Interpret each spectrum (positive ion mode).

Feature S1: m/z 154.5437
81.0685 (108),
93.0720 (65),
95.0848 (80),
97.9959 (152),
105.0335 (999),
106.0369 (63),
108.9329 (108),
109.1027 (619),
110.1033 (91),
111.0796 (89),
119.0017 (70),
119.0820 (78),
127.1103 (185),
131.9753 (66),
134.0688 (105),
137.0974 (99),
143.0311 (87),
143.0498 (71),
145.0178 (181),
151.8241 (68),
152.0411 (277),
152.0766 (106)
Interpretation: No confident match or formula. Elutes at 3.4 min.

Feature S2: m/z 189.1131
91.0519 (48),
97.1010 (226) C7H13+ loss of C2H4O4,
101.0947 (31) C6H13O+ loss of C3H4O3,
107.0825 (63),
125.0961 (392) C8H13O+ loss of CH2O2 + H2O,
126.0981 (51),
130.0860 (94),
135.0837 (33),
137.0714 (31),
141.0263 (30),
143.1045 (32),
147.0462 (31),
153.0939 (72),
167.0791 (33),
167.9765 (69),
170.0138 (29),
171.1019 (585) C9H15O3+ loss of H2O,
172.1028 (42),
173.2069 (30),
179.0636 (33),
186.0323 (33),
189.1131 (999) precursor
Interpretation: Tentatively Azelaic acid, O=C(O)CCCCCCCC(=O)O (C9H16O4, [M+H]+). A better scan would help confirm this. Elutes at 3.2 min.
Chance of each structure for C9H16O4 [M+H]+: Azelaic acid, O=C(O)CCCCCCCC(=O)O 0.66; not listed 0.34

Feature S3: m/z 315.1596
99.0873 (28),
105.0326 (42) C7H5O+,
107.0494 (999) C7H7O+,
108.0519 (52),
133.0649 (409) C9H9O+,
134.0681 (59),
142.0813 (28),
149.0602 (445) C9H9O2+,
150.0644 (29),
161.0932 (35),
165.0549 (28),
177.0893 (95),
181.0479 (42),
187.1113 (149) C13H15O+,
191.1042 (108),
205.1197 (31),
218.1011 (28),
229.0773 (45),
281.1523 (67),
297.1473 (99) C19H21O3+ loss of H2O,
298.1450 (32),
300.0742 (29)
Interpretation: [M+H]+ of C19H22O4; probably Platyphyllonol, O=C(CCc1ccc(O)cc1)CC(O)CCc1ccc(O)cc1 or a near isomer. Elutes at 3.3 min.
Chance of each structure for C19H22O4 [M+H]+: Platyphyllonol, O=C(CCc1ccc(O)cc1)CC(O)CCc1ccc(O)cc1 0.35; not listed 0.65

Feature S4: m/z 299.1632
99.0440 (216) C5H7O2+,
107.0490 (999) C7H7O+,
108.0557 (109),
108.0983 (113),
123.0833 (146),
127.0744 (93) C7H11O2+,
131.0838 (96),
133.0643 (315) C9H9O+,
149.1365 (90),
153.1253 (102),
167.1073 (100) C10H15O2+,
187.1133 (186) C13H15O+,
202.1097 (100),
212.0858 (94),
214.0896 (105),
229.0792 (115),
229.1665 (119),
230.0974 (96),
231.0877 (107),
268.0947 (146),
269.0983 (103),
270.1004 (107)
Interpretation: Composition C19H23O3+; not identified further. A better scan would help confirm this. Elutes at 3.3 min.

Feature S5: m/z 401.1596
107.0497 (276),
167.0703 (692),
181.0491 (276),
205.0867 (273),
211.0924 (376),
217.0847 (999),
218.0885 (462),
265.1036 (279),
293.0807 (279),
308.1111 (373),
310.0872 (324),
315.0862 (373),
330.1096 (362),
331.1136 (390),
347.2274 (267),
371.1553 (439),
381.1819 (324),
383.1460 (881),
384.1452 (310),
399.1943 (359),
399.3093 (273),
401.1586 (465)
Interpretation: Tentative composition C22H25O7+. Elutes at 3.1 min.

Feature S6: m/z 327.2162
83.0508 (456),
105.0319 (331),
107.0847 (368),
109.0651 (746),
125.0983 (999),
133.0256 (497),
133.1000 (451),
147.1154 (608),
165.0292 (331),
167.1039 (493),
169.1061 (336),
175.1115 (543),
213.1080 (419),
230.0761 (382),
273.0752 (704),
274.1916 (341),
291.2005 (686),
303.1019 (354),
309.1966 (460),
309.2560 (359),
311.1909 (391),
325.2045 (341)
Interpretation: Tentative composition C18H31O5+. A better scan would help confirm this. Some main peaks are unassigned, so the spectrum may be mixed. Elutes at 3.5 min.

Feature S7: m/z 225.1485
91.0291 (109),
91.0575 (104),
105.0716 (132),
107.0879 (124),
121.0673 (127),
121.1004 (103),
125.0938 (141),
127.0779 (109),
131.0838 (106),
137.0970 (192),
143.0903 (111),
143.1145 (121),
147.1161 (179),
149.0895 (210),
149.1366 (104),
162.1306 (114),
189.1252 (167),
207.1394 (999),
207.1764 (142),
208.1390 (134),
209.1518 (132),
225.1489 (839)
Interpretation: Composition C13H21O3+; not identified further. Elutes at 3.2 min.

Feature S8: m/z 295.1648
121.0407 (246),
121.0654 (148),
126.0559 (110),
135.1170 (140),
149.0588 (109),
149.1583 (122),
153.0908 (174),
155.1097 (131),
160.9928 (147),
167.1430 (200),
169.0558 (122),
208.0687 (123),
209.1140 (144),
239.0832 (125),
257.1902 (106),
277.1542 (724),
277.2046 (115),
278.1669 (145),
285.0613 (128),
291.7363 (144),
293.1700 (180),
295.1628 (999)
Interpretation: Neutral losses: H2O to 277.1542. Candidate ion formulas, none certain: C15H23N2O4+ (45% of fragment height). If right, neutral C15H22N2O4, [M+H]+. If C15H23N2O4+: fragment formulas: 277.1542 C15H21N2O3+, 167.1430 C11H19O+, 153.0908 C9H13O2+, 149.0588 C9H9O2+, 135.1170 C10H15+, 126.0559 C6H8NO2+, 121.0654 C8H9O+, 121.0407 C6H5N2O+. Elutes at 3.5 min.

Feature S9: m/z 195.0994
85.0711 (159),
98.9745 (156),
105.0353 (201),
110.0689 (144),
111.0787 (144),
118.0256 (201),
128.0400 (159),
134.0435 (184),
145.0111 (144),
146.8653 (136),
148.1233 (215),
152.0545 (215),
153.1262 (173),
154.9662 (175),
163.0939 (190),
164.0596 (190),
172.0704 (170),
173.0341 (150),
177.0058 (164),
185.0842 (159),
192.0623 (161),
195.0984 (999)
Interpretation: Composition C9H16NaO3+; not identified further. This ion alone may not settle the call. Some main peaks are unassigned, so the spectrum may be mixed. Elutes at 3.4 min.

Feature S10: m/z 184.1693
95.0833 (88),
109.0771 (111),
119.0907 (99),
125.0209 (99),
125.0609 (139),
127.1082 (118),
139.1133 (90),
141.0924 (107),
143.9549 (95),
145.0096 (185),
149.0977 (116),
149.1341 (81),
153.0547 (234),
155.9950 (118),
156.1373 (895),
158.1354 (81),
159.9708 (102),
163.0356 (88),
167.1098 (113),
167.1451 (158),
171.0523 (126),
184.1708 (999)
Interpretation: Tentative composition C11H22NO+. Elutes at 3.3 min.

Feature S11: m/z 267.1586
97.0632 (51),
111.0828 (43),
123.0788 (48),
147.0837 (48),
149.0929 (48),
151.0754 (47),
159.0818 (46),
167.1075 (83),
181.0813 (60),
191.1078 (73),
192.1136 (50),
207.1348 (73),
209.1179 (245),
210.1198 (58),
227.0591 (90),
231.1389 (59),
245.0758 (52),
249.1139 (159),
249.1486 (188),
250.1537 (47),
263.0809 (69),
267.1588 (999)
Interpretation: C15H23O4+; most likely C15H22O4 as [M+H]+. No structure assigned. Elutes at 3.2 min.

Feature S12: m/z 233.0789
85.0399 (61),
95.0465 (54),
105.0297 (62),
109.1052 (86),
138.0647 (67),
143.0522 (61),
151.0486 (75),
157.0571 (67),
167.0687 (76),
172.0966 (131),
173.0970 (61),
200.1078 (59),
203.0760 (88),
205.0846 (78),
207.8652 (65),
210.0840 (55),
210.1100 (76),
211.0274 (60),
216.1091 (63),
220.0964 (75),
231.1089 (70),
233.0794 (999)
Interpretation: Tentative composition C11H14NaO4+. This ion alone may not settle the call. Elutes at 3.3 min.

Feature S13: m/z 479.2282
107.0487 (999) C7H7O+,
108.0526 (92),
121.0639 (49) C8H9O+,
133.0651 (189) C9H9O+,
147.0811 (64) C10H11O+,
157.0667 (40),
161.0993 (93),
173.0548 (46),
187.1120 (221) C13H15O+,
188.1162 (41),
211.1142 (38),
233.0861 (60),
267.1599 (58) C15H23O4+,
279.1362 (39),
281.1535 (510) C19H21O2+,
282.1565 (225),
299.1638 (161) C19H23O3+,
300.1701 (109),
305.1549 (61),
317.1742 (71) C19H25O4+,
319.1839 (41),
323.1634 (59)
Interpretation: Tentatively OCC1OC(OC(CCc2ccc(O)cc2)CC(O)CCc2ccc(O)cc2)C(O)C(O)C1O or a related isomer (C25H34O9, [M+H]+). Elutes at 3.3 min.
Chance of each structure for C25H34O9 [M+H]+: OCC1OC(OC(CCc2ccc(O)cc2)CC(O)CCc2ccc(O)cc2)C(O)C(O)C1O 0.32; OCC1OC(OC(CCc2ccc(O)cc2)C(O)CCCc2ccc(O)cc2)C(O)C(O)C1O 0.04; not listed 0.64

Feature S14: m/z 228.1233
96.0512 (29),
105.0329 (278) C7H5O+ benzoyl,
106.0395 (34),
109.1012 (58) C8H13+,
149.0600 (999) C9H9O2+ loss of C2H9NO2,
150.0639 (127),
151.1129 (35),
162.0217 (30),
163.0219 (30),
167.1561 (31),
179.0009 (81),
181.0398 (35),
194.1316 (30),
197.0101 (45),
197.0791 (50),
206.0861 (31),
209.1151 (42),
209.1491 (37),
211.0968 (370) C11H15O4+ loss of NH3,
212.1036 (77),
218.1040 (32),
226.0829 (34)
Interpretation: Likely 2-(2-Hydroxyethoxy)ethyl benzoate, O=C(OCCOCCO)c1ccccc1 (C11H14O4, [M+NH4]+). Likely class: Benzene and substituted derivatives. Elutes at 3.4 min.
Chance of each structure for C11H14O4 [M+NH4]+: 2-(2-Hydroxyethoxy)ethyl benzoate, O=C(OCCOCCO)c1ccccc1 0.72; not listed 0.28

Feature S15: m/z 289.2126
91.0557 (31),
105.0382 (29),
107.0518 (30),
108.0524 (28),
146.0834 (33),
148.1186 (31),
149.1827 (30),
158.9967 (31),
170.0268 (39),
170.1545 (999) C10H20NO+,
171.1569 (105),
185.0465 (30),
189.1201 (40),
190.9976 (29),
193.1358 (34),
211.1575 (29),
217.1040 (38),
231.0613 (32),
244.1951 (31),
267.0732 (61),
271.1967 (32),
289.2120 (465) precursor
Interpretation: Tentative composition C14H29N2O4+. Elutes at 3.2 min.
Chance of each structure for C14H28N2O4 [M+H]+: 2-[2-hydroxyethyl-[2-(octanoylamino)ethyl]amino]acetic acid, CCCCCCCC(=O)NCCN(CCO)CC(=O)O 0.29; not listed 0.71

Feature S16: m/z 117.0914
75.0428 (58) C3H7O2+ loss of C3H6,
83.0495 (82) C5H7O+ loss of CH6O,
87.0436 (102) C4H7O2+ loss of C2H6,
89.0609 (158) C4H9O2+ loss of C2H4,
98.9646 (61),
99.0813 (88) C6H11O+ loss of H2O,
101.0583 (44) C5H9O2+ loss of CH4,
115.0572 (125),
117.0916 (999) precursor
Interpretation: Tentatively Methyl pentanoate, CCCCC(=O)OC (C6H12O2, [M+H]+). Likely class: Fatty Acyls. Elutes at 3.5 min.
Chance of each structure for C6H12O2 [M+H]+: Methyl pentanoate, CCCCC(=O)OC 0.53; Methyl (R)-2-methylbutanoate, CCC(C)C(=O)OC 0.03; not listed 0.44

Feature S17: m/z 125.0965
81.0702 (125) C6H9+ loss of C2H4O,
83.0496 (92) C5H7O+ loss of C3H6,
83.0876 (152),
84.9612 (121),
95.0852 (112) C7H11+ loss of CH2O,
97.1024 (121) C7H13+ loss of CO,
102.9680 (56),
107.0856 (219) C8H11+ loss of H2O,
122.0487 (143),
125.0959 (999) precursor
Interpretation: C8H13O+; most likely C8H12O as [M+H]+. No structure assigned. Elutes at 3.2 min.

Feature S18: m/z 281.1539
93.0759 (183),
95.0892 (124),
99.0435 (140) C5H7O2+,
105.0687 (110) C8H9+,
107.0493 (999) C7H7O+,
107.0705 (111),
121.0666 (159),
125.0610 (171) C7H9O2+,
127.1126 (113) C8H15O+,
133.0655 (684) C9H9O+,
147.0810 (313) C10H11O+,
158.9982 (234),
185.0493 (130),
187.1127 (475) C13H15O+ loss of C6H6O,
204.1130 (127),
208.0816 (110),
209.0486 (116),
223.1338 (181),
259.0893 (173),
268.0969 (807),
269.0997 (123),
281.1526 (450) precursor
Interpretation: Tentative composition C19H21O2+. Elutes at 3.3 min.

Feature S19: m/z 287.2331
127.1132 (31),
184.1700 (999) C11H22NO+,
185.1737 (113),
287.2335 (132) precursor
Interpretation: Likely carboxymethyl-dimethyl-[3-(octanoylamino)propyl]azanium, CCCCCCCC(=O)NCCC[N+](C)(C)CC(=O)[O-] (C15H30N2O3, [M+H]+). A better scan would help confirm this. Elutes at 3.4 min.
Chance of each structure for C15H30N2O3 [M+H]+: carboxymethyl-dimethyl-[3-(octanoylamino)propyl]azanium, CCCCCCCC(=O)NCCC[N+](C)(C)CC(=O)[O-] 0.77; not listed 0.23

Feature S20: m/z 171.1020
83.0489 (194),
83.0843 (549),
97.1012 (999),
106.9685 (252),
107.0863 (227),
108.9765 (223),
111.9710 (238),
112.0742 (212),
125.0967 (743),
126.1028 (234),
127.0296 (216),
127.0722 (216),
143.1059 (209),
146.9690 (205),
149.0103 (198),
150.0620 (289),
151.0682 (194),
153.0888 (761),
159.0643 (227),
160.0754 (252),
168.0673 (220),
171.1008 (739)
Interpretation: Composition C9H15O3+; not identified further. Elutes at 3.2 min.

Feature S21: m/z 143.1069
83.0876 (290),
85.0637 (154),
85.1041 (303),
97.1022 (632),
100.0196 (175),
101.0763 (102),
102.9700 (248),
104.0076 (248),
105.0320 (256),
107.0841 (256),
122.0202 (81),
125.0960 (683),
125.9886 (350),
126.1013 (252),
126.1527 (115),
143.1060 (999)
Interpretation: C8H15O2+; most likely C8H14O2 as [M+H]+. No structure assigned. Elutes at 3.5 min.

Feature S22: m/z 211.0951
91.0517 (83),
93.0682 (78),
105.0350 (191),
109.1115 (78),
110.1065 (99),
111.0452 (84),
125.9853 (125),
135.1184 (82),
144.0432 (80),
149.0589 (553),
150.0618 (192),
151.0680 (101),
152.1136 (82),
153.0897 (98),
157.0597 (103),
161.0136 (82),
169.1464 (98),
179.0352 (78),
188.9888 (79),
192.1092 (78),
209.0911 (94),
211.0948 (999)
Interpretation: Tentative composition C11H15O4+. A better scan would help confirm this. Elutes at 3.2 min.

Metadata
Species: Homo sapiens
MS platform: maXis (Bruker Daltonics maXis series)
Preparation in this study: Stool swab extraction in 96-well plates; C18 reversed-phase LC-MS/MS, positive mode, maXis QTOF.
Study design: Human stool samples were profiled to compare high and low biomass swab and extraction approaches by LC-MS/MS. Runs include a dilution series of a stool sample and plate-based swab extractions.
Material: human stool
Data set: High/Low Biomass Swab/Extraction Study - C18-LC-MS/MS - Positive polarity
